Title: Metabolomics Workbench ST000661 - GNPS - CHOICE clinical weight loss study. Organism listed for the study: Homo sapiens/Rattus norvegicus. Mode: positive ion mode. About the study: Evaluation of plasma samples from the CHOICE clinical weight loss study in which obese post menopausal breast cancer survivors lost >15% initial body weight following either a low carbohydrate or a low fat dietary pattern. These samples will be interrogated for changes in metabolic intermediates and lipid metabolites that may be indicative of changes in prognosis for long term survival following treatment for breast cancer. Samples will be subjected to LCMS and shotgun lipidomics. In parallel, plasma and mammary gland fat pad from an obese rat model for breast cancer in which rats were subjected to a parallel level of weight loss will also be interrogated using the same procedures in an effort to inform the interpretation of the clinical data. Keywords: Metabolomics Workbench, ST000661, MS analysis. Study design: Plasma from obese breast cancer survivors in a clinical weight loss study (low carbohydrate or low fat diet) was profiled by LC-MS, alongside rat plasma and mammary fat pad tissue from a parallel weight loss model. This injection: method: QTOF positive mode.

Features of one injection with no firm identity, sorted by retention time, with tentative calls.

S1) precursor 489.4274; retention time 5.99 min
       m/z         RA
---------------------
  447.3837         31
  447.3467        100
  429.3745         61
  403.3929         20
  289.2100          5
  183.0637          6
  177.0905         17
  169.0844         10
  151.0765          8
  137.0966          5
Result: Neutral losses: C3H6 to 447.3837. Low-mass fragments fit 151.0765 C9H11O2+. Formula: undetermined. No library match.

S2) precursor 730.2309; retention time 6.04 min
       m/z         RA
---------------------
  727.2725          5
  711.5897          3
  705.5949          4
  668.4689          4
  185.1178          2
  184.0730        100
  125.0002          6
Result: Tentative formulas, best first: C28H45NO19P+ (63% of fragment height). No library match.

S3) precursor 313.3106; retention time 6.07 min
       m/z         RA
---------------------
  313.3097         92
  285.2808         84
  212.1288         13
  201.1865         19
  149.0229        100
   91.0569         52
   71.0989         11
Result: Ion formula probably C20H41O2+.
